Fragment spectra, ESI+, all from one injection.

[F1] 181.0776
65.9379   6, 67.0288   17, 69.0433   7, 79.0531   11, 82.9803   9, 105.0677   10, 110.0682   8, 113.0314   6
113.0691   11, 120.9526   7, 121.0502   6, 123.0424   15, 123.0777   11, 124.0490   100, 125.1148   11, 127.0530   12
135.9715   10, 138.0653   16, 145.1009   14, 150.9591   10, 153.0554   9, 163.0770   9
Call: Losses from the precursor: HCl to 145.1009. Fragments with one fitting formula: 145.1009 C11H13+, 67.0288 C3H3N2+.

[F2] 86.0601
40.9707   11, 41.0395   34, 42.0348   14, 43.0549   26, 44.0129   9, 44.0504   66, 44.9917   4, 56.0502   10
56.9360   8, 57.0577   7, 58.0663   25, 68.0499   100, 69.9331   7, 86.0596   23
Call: Tentative composition C4H8NO+. The call may need more than this one scan.

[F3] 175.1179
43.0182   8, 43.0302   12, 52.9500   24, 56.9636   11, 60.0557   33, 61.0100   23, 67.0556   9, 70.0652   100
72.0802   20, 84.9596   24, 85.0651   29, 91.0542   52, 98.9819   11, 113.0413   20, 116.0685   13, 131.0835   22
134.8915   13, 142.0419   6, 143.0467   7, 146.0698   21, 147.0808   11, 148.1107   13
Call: Fragments with one fitting formula: 70.0652 C4H8N+. Commonly read as 70.0652 (proline immonium), though other structures fit.

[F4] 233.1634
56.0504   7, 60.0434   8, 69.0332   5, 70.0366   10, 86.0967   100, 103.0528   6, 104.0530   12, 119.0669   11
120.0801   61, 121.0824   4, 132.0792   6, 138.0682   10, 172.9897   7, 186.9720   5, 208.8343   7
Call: Fragments with one fitting formula: 86.0967 C5H12N+, 69.0332 C4H5O+. Commonly read as 86.0967 (leucine or isoleucine immonium), though other structures fit.

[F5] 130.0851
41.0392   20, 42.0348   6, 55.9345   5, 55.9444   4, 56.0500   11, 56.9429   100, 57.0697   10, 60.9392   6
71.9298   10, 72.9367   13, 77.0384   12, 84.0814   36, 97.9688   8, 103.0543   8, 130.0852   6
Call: Fragments with one fitting formula: 57.0697 C4H9+.

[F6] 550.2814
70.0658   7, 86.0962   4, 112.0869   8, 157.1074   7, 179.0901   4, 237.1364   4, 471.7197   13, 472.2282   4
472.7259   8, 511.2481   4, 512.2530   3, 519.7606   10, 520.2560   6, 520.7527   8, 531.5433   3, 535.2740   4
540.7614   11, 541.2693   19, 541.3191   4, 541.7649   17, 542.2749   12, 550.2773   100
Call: Fragments with one fitting formula: 112.0869 C5H10N3+, 86.0962 C5H12N+. Commonly read as 86.0962 (leucine or isoleucine immonium), though other structures fit.

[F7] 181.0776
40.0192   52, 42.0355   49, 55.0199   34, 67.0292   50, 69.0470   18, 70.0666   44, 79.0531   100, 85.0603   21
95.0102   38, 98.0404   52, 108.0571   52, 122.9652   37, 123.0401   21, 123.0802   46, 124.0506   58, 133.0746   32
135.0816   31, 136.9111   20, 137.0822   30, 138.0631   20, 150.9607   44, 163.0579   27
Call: Losses from the precursor: CH4S to 133.0746. Fragments with one fitting formula: 67.0292 C3H3N2+.

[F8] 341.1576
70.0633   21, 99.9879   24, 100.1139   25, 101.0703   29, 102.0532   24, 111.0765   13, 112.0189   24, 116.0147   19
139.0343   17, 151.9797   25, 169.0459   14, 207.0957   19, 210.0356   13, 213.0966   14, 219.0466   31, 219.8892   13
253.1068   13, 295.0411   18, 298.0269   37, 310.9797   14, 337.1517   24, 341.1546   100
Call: Fragments with one fitting formula: 101.0703 C4H9N2O+.

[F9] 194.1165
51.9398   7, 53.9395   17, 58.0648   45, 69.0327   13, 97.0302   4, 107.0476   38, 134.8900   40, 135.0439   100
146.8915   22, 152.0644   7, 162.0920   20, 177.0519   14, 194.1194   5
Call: Losses from the precursor: C3H9N to 135.0439. Fragments with one fitting formula: 58.0648 C3H8N+.

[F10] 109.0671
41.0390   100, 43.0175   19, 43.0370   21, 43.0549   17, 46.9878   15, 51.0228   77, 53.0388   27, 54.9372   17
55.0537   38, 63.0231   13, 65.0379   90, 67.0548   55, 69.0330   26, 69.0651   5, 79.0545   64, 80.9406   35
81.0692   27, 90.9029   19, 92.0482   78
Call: Fragments with one fitting formula: 41.0390 C3H5+.

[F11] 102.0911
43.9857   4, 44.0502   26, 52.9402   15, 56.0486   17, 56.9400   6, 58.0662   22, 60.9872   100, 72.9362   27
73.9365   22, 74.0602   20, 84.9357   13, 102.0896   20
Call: Tentative composition C5H12NO+. The call may need more than this one scan. Some main peaks are unassigned, so the spectrum may be mixed.

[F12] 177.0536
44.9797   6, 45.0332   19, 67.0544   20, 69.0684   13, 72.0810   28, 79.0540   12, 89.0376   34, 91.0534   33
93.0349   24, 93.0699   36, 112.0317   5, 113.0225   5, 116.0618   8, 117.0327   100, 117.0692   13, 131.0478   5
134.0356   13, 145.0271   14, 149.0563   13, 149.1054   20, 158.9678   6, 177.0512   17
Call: Losses from the precursor: CH4O to 145.0271, C2H4O2 to 117.0327, C3H2O3 to 91.0534. Fragments with one fitting formula: 93.0699 C7H9+, 79.0540 C6H7+, 72.0810 C4H10N+, 67.0544 C5H7+, 45.0332 C2H5O+.

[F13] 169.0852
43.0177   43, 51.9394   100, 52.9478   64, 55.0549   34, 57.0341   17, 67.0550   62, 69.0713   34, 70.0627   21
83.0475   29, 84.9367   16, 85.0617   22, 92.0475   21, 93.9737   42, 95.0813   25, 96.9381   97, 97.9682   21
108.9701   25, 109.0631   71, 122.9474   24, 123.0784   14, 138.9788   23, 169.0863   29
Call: Losses from the precursor: CH2O2 to 123.0784, C2H4O2 to 109.0631. Fragments with one fitting formula: 43.0177 C2H3O+.

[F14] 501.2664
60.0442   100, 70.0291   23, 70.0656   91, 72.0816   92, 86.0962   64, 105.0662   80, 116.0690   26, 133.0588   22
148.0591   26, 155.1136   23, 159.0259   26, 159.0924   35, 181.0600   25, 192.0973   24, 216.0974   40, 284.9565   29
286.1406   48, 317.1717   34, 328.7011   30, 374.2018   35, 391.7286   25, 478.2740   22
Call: Fragments with one fitting formula: 86.0962 C5H12N+, 70.0291 C3H4NO+, 60.0442 C2H6NO+. Commonly read as 86.0962 (leucine or isoleucine immonium), though other structures fit.

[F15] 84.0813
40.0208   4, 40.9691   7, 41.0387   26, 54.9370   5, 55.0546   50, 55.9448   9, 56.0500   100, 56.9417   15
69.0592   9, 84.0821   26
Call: C5H10N+; most likely C5H9N as [M+H]+. No structure assigned.
Ranked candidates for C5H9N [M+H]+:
- 0.22 Pentanenitrile, CCCCC#N
- 0.08 1,2,3,6-Tetrahydropyridine, C1=CCNCC1
- 0.03 Tetrahydropyridine, C1=CNCCC1
- 0.67 none of these
Peak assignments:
- 56.0500: C3H6N+
- 55.0546: C4H7+
- 41.0387: C3H5+

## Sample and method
Source: Homo sapiens
Acquired on: 6545 Q-TOF LC/MS
Title: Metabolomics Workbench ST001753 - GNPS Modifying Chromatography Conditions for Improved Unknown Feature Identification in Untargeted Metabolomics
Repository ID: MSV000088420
